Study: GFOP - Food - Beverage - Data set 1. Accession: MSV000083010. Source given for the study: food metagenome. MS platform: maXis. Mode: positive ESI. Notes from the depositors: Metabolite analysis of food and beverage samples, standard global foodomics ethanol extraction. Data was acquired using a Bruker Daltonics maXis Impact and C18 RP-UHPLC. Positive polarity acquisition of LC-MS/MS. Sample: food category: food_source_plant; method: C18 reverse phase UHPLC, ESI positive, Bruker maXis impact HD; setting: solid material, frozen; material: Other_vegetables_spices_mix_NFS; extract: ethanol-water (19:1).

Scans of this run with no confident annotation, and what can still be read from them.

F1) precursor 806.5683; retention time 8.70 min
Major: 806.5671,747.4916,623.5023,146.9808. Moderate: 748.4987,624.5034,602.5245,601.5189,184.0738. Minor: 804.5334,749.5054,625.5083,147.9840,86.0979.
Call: Losses from the precursor: C3H9N to 747.4916. Tentative composition C44H82NNaO8P+. Class: Glycerophospholipids.

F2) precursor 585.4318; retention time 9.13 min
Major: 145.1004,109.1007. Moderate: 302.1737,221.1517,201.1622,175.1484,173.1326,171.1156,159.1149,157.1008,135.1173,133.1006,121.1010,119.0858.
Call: Ion C40H57O3+, likely [M+H]+ of C40H56O3; structure open. Class: Prenol lipids.
Possible structures for C40H56O3 [M+H]+ (probability): 0.24 Antheraxanthin, CC(C=CC=C(C)C=CC1=C(C)CC(O)CC1(C)C)=CC=CC=C(C)C=CC=C(C)C=CC12OC1(C)CC(O)CC2(C)C; 0.21 capsanthin, CC(C=CC=C(C)C=CC(=O)C1(C)CC(O)CC1(C)C)=CC=CC=C(C)C=CC=C(C)C=CC1=C(C)CC(O)CC1(C)C; 0.04 CC(=O)CCCC(C)(C)C(=O)C=CC(C)=CC=CC(C)=CC=CC=C(C)C=CC=C(C)C=CC12OC1(C)CCCC2(C)C; 0.51 none of these

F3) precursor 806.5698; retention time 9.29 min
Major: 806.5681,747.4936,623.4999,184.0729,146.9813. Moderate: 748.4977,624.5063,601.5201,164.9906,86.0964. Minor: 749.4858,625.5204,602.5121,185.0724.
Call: Losses from the precursor: C3H9N to 747.4936. The ion is C46H81NO8P+. Class: Glycerophospholipids.

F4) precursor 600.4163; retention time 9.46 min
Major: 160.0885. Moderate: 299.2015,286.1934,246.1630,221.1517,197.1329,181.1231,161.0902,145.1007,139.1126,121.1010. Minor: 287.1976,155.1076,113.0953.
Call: Low-mass fragments fit 145.1007 C11H13+, 121.1010 C9H13+. Formula: undetermined. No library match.

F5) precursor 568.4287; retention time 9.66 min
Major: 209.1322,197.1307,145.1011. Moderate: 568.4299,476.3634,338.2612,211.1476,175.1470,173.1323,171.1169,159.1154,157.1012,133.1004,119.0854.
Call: Low-mass fragments fit 171.1169 C13H15+, 157.1012 C12H13+, 145.1011 C11H13+. Formula: undetermined. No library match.

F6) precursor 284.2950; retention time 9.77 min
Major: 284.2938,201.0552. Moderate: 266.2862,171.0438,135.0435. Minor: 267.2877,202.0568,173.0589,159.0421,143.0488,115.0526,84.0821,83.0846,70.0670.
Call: The ion is C18H38NO+. This scan alone may not settle the call.

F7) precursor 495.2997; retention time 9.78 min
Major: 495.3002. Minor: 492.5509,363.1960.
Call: Tentative composition C33H39N2O2+. This scan alone may not settle the call.

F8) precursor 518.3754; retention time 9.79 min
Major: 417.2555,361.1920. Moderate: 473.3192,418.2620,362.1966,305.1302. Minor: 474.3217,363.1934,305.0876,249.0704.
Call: Ranked ion formulas (unconfirmed): C31H53NO3P+ (78% of fragment height). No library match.

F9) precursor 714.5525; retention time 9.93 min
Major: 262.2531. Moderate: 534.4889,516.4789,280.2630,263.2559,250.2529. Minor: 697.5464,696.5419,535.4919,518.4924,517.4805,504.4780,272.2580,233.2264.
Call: Losses from the precursor: C6H12O6 to 534.4889. Main product ions: 696.5419 C40H74NO8+, 534.4889 C34H64NO3+, 516.4789 C34H62NO2+, 280.2630 C18H34NO+, 262.2531 C18H32N+, 250.2529 C17H32N+. Tentatively the lipid HexCer 34:2;O3 (C40H75NO9, [M+H]+).

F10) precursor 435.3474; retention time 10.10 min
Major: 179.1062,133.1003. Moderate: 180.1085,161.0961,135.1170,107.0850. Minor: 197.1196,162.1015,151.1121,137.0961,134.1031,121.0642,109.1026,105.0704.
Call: [M+H]+ of C27H46O4; a weak lead is 3-O-palmitoylloliolide, CCCCCCCCCCCCCCCC(=O)OC1CC(C)(C)C2=CC(=O)OC2(C)C1 or something close to it.
Possible structures for C27H46O4 [M+H]+ (probability): 0.52 3-O-palmitoylloliolide, CCCCCCCCCCCCCCCC(=O)OC1CC(C)(C)C2=CC(=O)OC2(C)C1; 0.48 none of these

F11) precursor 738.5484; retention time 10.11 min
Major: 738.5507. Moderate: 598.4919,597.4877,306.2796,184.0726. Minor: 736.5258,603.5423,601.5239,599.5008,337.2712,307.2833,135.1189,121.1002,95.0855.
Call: Low-mass fragments fit 121.1002 C9H13+, 95.0855 C7H11+. Ranked ion formulas (unconfirmed): C40H77NNaO9+ (88% of fragment height). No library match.

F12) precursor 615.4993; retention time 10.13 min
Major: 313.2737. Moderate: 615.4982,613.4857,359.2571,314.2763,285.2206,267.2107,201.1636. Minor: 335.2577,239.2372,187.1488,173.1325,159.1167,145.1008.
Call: Tentative composition C39H67O5+.

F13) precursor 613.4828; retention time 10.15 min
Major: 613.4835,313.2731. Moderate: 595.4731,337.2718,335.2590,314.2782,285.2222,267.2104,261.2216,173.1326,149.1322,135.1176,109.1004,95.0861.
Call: Losses from the precursor: H2O to 595.4731. Ion C39H65O5+, likely [M+H]+ of C39H64O5; structure open.

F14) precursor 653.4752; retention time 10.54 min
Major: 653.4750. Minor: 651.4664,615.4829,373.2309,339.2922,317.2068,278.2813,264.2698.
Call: The ion is C39H66NaO6+. This ion alone may not settle the call.

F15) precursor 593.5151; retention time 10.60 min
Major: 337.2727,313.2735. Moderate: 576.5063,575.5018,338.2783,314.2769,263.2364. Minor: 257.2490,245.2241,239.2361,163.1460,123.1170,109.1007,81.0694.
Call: Losses from the precursor: H2O to 575.5018. Tentative composition C37H69O5+.

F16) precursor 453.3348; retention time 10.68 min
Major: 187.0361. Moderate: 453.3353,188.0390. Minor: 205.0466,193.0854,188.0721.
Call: Tentative composition C28H46NaO3+.
Possible structures for C28H46O3 [M+Na]+ (probability): 0.11 Cc1c(O)cc2c(c1C=O)OC(C)(CCCC(C)CCCC(C)CCCC(C)C)CC2; 0.10 Cc1cc(O)c(C=O)c2c1OC(C)(CCCC(C)CCCC(C)CCCC(C)C)CC2; 0.06 CC(=O)c1c(O)ccc2c1OC(C)(CCCC(C)CCCC(C)CCCC(C)C)CC2; 0.04 CC(=O)c1cc2c(cc1O)OC(C)(CCCC(C)CCCC(C)CCCC(C)C)CC2; 0.69 none of these

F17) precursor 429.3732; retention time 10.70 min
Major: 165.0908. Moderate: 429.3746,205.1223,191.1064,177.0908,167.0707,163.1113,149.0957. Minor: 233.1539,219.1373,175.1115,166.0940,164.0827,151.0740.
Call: Main product ions: 205.1223 C13H17O2+, 191.1064 C12H15O2+, 165.0908 C10H13O2+. Tentative composition C29H49O2+.
Possible structures (probability): 0.30 Cc1c(C)c2c(c(C)c1O)C=CC(C)(CCCC(C)CCCC(C)CCCC(C)C)O2 as [M+H]+; 0.07 Tocopherylquinone, CC1=C(C)C(=O)C(CCC(C)(O)CCCC(C)CCCC(C)CCCC(C)C)=C(C)C1=O as [M+H-H2O]+; 0.63 none of these

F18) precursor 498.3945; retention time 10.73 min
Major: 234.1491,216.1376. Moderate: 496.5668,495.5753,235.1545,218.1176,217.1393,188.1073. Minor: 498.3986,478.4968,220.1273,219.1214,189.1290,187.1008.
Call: Tentative composition C32H52NO3+.

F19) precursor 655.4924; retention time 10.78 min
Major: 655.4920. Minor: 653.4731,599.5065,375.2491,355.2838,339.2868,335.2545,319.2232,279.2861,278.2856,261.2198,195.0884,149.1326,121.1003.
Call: Tentative composition C39H68NaO6+.

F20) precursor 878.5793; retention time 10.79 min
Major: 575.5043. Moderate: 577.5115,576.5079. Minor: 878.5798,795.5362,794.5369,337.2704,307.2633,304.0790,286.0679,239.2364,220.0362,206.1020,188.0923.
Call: Fragment formulas: 575.5043 C37H67O4+, 220.0362 C7H11NO5P+, 188.0923 C8H14NO4+. [M+H]+ of C45H84NO13P; a weak lead is CCCCCC=CCC=CCCCCCCCC(=O)OC(COC(=O)CCCCCCCCCCCCCCC)COP(=O)(O)OCCNCC1(O)OCC(O)C(O)C1O or something close to it.
Possible structures for C45H84NO13P [M+H]+ (probability): 0.60 CCCCCC=CCC=CCCCCCCCC(=O)OC(COC(=O)CCCCCCCCCCCCCCC)COP(=O)(O)OCCNCC1(O)OCC(O)C(O)C1O; 0.40 none of these

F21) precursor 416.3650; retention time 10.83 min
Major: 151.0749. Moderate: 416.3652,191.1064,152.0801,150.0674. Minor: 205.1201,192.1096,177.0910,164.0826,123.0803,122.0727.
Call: Ranked ion formulas (unconfirmed): C24H51NO2P+ (70% of fragment height). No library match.

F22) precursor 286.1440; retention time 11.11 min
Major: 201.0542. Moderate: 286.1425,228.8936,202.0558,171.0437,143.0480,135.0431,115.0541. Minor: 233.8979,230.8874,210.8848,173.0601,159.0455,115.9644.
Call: The ion is C17H20NO3+. Class: Benzodioxoles. This scan alone may not settle the call.

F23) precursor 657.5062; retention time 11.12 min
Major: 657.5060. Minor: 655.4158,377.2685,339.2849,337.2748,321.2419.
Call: Tentative composition C39H70NaO6+.

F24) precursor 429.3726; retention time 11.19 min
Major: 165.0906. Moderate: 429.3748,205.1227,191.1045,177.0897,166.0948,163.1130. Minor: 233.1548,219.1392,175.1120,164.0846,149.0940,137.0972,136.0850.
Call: The ion is C29H49O2+. Class: Prenol lipids. This scan alone may not settle the call.
Possible structures for C29H48O2 [M+H]+ (probability): 0.30 C=C(C)CCCC(C)CCCC(C)CCCC1(C)CCc2c(C)c(O)c(C)c(C)c2O1; 0.03 C=C(C)C(CCC(C)CCCC(C)C)CCC1(C)CCc2c(C)c(O)c(C)c(C)c2O1; 0.67 none of these

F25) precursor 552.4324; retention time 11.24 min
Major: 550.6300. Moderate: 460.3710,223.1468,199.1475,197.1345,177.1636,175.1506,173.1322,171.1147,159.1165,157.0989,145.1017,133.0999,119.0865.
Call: Low-mass fragments fit 173.1322 C13H17+, 159.1165 C12H15+, 145.1017 C11H13+. Formula: undetermined. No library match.

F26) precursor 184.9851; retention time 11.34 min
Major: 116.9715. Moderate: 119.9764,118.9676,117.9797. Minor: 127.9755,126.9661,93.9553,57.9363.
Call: Likely inorganic or metal-containing ion.

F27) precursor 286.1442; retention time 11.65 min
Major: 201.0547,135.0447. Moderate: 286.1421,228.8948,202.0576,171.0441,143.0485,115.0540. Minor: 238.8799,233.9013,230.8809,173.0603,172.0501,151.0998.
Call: The ion is C17H20NO3+. Class: Benzodioxoles. This scan alone may not settle the call.

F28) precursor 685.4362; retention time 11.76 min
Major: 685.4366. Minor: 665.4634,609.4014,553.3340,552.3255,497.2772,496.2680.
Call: Tentative composition C42H63NaO4P+. This ion alone may not settle the call.

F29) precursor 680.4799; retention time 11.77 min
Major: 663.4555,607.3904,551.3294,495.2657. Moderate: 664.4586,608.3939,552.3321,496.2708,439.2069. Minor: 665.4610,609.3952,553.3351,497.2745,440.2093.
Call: Fragments: 663.4555 C42H64O4P+, 607.3904 C38H56O4P+, 551.3294 C34H48O4P+, 495.2657 C30H40O4P+. [M+NH4]+ of C42H63O4P, probably Tris(2,4-di-tert-butylphenyl)phosphate, CC(C)(C)c1ccc(OP(=O)(Oc2ccc(C(C)(C)C)cc2C(C)(C)C)Oc2ccc(C(C)(C)C)cc2C(C)(C)C)c(C(C)(C)C)c1. Class: Organic phosphoric acids and derivatives.
Possible structures for C42H63O4P [M+NH4]+ (probability): 0.80 Tris(2,4-di-tert-butylphenyl)phosphate, CC(C)(C)c1ccc(OP(=O)(Oc2ccc(C(C)(C)C)cc2C(C)(C)C)Oc2ccc(C(C)(C)C)cc2C(C)(C)C)c(C(C)(C)C)c1; 0.20 none of these
